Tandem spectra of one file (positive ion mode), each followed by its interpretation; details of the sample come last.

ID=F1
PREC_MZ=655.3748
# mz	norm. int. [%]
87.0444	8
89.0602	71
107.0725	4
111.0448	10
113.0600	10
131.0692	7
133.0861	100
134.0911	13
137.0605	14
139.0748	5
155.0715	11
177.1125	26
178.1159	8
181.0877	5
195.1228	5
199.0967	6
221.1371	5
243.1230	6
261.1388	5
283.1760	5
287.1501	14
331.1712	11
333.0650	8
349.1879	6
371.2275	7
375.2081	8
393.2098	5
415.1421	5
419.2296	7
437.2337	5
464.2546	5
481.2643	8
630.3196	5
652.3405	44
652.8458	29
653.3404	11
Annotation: Fragments with one fitting formula: 155.0715 C8H11O3+, 111.0448 C6H7O2+, 89.0602 C4H9O2+, 87.0444 C4H7O2+. Often a marker: 89.0602 (polyethylene glycol unit); isomers are possible. RT 4.0 min.

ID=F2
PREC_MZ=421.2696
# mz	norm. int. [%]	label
81.0449	23	C4H5N2+
81.0705	7	C6H9+
83.0595	6
84.0781	6
107.0863	11	C8H11+
117.0702	10	C9H9+
123.0784	13
127.0508	80	C5H7N2O2+
137.0506	5
149.0085	7
159.1152	5
187.1508	8
197.0953	9
209.0798	6
261.1139	6	C15H17O4+ (C8H20N2O lost)
293.0873	7
304.1609	6
307.1302	6	C15H19N2O5+ (C8H18 lost)
361.1004	5
361.1996	6
375.2644	36	C22H35N2O3+ (CH2O2 lost)
376.2586	7
379.1952	5
403.2575	15
419.2287	7
419.2937	9
421.2697	100	C23H37N2O5+ (precursor)
Annotation: The ion is C23H37N2O5+. This scan alone may not settle the call. Estimated probability 0.93. RT 4.6 min.

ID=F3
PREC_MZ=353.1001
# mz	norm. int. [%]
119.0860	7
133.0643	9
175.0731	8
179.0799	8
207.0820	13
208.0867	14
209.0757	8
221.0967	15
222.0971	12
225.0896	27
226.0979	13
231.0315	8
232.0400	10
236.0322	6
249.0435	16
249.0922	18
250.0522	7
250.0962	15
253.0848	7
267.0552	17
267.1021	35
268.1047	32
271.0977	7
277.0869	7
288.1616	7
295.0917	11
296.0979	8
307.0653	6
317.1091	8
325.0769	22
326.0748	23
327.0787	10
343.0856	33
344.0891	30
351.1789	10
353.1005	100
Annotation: Best ion formula, uncertain: C18H18NaO6+. This scan alone may not settle the call. RT 3.7 min.

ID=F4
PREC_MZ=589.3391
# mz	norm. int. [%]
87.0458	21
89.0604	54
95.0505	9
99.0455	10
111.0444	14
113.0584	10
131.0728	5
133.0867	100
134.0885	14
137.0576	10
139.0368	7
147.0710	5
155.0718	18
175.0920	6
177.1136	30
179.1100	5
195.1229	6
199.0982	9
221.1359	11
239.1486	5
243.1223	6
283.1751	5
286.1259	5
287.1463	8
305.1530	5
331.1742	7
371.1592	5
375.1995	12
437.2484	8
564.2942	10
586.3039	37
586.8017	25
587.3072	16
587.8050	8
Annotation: Fragments with one fitting formula: 155.0718 C8H11O3+, 133.0867 C6H13O3+, 89.0604 C4H9O2+. Often a marker: 133.0867 (polyethylene glycol unit), 89.0604 (polyethylene glycol unit); isomers are possible. RT 3.9 min.

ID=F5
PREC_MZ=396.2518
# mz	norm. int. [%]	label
155.0094	5
209.0791	4
224.2387	100	C15H30N+ (C3H9O6P lost)
225.2412	21
242.2477	24	C15H32NO+ (C3H7O5P lost)
322.2152	4	C15H33NO4P+ (C3H6O2 lost)
378.2458	5
396.2484	8	C18H39NO6P+ (precursor)
Annotation: Best ion formula, uncertain: C18H39NO6P+. This scan alone may not settle the call. Estimated probability 0.75. RT 5.6 min.

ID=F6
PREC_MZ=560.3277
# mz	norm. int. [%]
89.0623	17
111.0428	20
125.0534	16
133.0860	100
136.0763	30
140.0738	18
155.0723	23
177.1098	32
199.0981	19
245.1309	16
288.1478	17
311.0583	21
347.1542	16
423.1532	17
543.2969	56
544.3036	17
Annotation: The ion is C24H50NO13+. This scan alone may not settle the call. RT 3.3 min.

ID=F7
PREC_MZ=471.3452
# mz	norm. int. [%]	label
98.9841	10
105.0682	8
107.0858	17	C8H11+
121.1029	13
123.1182	8	C9H15+
135.1176	11	C10H15+
149.0962	8	C10H13O+
149.1320	15	C11H17+
155.0077	8
159.1167	17	C12H15+
161.1312	12
163.1127	8	C11H15O+
171.1174	8	C13H15+
173.1340	32	C13H17+
175.1477	23	C13H19+
177.0925	9	C11H13O2+
177.1638	8	C13H21+
187.1483	34	C14H19+
189.1648	19	C14H21+
191.1797	9	C14H23+
201.1641	25	C15H21+
209.0804	8	C11H13O4+
213.1702	10
219.1352	14
219.1777	15
233.1534	10	C15H21O2+
247.1687	9	C16H23O2+
299.2589	100	C18H35O3+ (C12H12O lost)
300.2624	18
313.2042	8
367.2523	8
373.1667	8
391.1890	16
409.1962	30
427.2090	12
471.3495	10	C30H47O4+ (precursor)
Annotation: Best ion formula, uncertain: C30H47O4+. Class: Prenol lipids. Estimated probability 0.81. RT 6.3 min.

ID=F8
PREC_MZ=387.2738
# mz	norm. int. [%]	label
178.1209	20	C9H17NNaO+
179.1234	4
205.1318	100	C10H18N2NaO+ (C10H18N2O lost)
206.1353	11
Annotation: Best ion formula, uncertain: C20H36N4NaO2+. This scan alone may not settle the call. Estimated probability 0.76. RT 3.7 min.

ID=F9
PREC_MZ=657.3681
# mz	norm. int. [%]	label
86.0963	2
247.0749	3
265.0869	3	C17H13O3+
281.0778	2
293.0799	3
311.0922	2
313.1085	3	C18H17O5+
315.1367	2
331.1123	2
339.0845	22
340.0927	5
355.0507	2
373.0583	2	C9H18NaO14+
382.0218	3
387.0894	2
654.3436	4
657.3668	100	C28H58NaO15+ (precursor)
Annotation: Likely HO-PEG14-OH, OCCOCCOCCOCCOCCOCCOCCOCCOCCOCCOCCOCCOCCOCCO (C28H58O15, [M+Na]+). This ion alone may not settle the call. Estimated probability 0.72. RT 3.6 min.

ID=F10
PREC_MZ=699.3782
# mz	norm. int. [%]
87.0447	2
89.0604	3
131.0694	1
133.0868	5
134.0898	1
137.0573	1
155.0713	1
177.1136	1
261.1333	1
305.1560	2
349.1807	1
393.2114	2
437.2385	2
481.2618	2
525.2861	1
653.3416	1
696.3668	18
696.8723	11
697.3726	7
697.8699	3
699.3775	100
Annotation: Fragments with one fitting formula: 155.0713 C8H11O3+, 133.0868 C6H13O3+, 89.0604 C4H9O2+, 87.0447 C4H7O2+. Often a marker: 133.0868 (polyethylene glycol unit), 89.0604 (polyethylene glycol unit); isomers are possible. RT 4.0 min.

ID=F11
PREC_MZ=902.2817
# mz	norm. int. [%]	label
204.0887	100	C9H10N5O+
205.0930	11
242.0663	8
431.2065	26
432.2111	5
902.2763	17	C35H49N7O19P+ (precursor)
Annotation: Ion C35H49N7O19P+, likely [M+H]+ of C35H48N7O19P; structure open. Estimated probability 0.84. RT 2.6 min.
Structure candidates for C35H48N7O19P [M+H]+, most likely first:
  Cc1nc2nc(N)[nH]c(=O)c2nc1C(C)Nc1ccc(CC(O)C(O)C(O)COC2OC(COP(=O)(O)OC(CCC(=O)O)C(=O)NC(CCC(=O)O)C(=O)O)C(O)C2O)cc1 (46%)
  something else (54%)

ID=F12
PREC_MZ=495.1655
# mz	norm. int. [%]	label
251.0734	7
367.1337	6	C25H19O3+ (C2H8O6 lost)
371.1293	6	C24H19O4+ (C3H8O5 lost)
381.1145	5	C25H17O4+ (C2H10O5 lost)
395.1292	17	C26H19O4+ (CH8O5 lost)
396.1360	5
413.1394	27	C26H21O5+ (CH6O4 lost)
414.1407	7
423.1246	100	C27H19O5+ (H8O4 lost)
424.1278	36
441.1337	9	C27H21O6+ (3 H2O lost)
442.1415	4
459.1439	11	C27H23O7+ (2 H2O lost)
Annotation: Best ion formula, uncertain: C27H27O9+. Estimated probability 0.52. RT 3.9 min.

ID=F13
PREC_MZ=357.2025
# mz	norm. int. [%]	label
81.0457	50	C4H5N2+
84.0443	9	C4H6NO+
109.0404	7	C5H5N2O+
109.0632	7
123.1174	5	C9H15+
127.0508	100	C5H7N2O2+
143.1182	6	C7H15N2O+
146.1176	13	C7H16NO2+
159.0643	12
209.0439	5
227.0707	6
239.0682	7
260.1492	7	C12H22NO5+ (C5H7NO lost)
273.1877	7
311.1956	33	C16H27N2O4+ (CH2O2 lost)
312.2003	14
355.1905	8
357.2017	49	C17H29N2O6+ (precursor)
Annotation: Best ion formula, uncertain: C17H29N2O6+. Estimated probability 0.65. RT 2.9 min.

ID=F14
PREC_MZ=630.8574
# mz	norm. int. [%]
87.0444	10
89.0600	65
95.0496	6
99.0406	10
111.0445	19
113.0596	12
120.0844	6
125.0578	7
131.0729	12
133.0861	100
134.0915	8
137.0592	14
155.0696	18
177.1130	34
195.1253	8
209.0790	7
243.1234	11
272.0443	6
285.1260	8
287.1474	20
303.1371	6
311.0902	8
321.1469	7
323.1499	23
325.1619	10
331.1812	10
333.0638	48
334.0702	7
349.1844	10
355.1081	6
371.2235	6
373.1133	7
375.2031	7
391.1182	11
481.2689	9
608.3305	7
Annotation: Fragments with one fitting formula: 89.0600 C4H9O2+, 87.0444 C4H7O2+. Often a marker: 89.0600 (polyethylene glycol unit); isomers are possible. RT 3.9 min.

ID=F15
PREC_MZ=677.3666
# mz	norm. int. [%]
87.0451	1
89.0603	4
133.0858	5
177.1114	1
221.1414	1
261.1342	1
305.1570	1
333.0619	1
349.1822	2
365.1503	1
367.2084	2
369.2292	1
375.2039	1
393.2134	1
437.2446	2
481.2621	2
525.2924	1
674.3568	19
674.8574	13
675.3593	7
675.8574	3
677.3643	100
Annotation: Fragments with one fitting formula: 89.0603 C4H9O2+, 87.0451 C4H7O2+. Often a marker: 89.0603 (polyethylene glycol unit); isomers are possible. RT 4.0 min.

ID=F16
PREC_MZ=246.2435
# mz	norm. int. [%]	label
70.0673	3
88.0768	9
102.0930	4
106.0860	9
124.0882	2
131.0875	2
139.0078	3
175.0289	2
184.2087	3
202.2164	7	C12H28NO+ (C2H4O lost)
228.2320	16	C14H30NO+ (H2O lost)
229.2339	7
244.2091	11
246.2429	100	C14H32NO2+ (precursor)
Annotation: The ion is C14H32NO2+. Class: Fatty Acyls. This scan alone may not settle the call. Estimated probability 0.98. RT 4.5 min.

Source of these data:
Organism: Rhinoceros unicornis
Instrument: maXis
Study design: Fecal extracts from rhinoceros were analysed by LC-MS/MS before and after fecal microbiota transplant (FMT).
Run details: extract: methanol; method: maXis C18 UHPLC positive; material: feces
Project: SD Zoo - Rhino FMT - Maxis
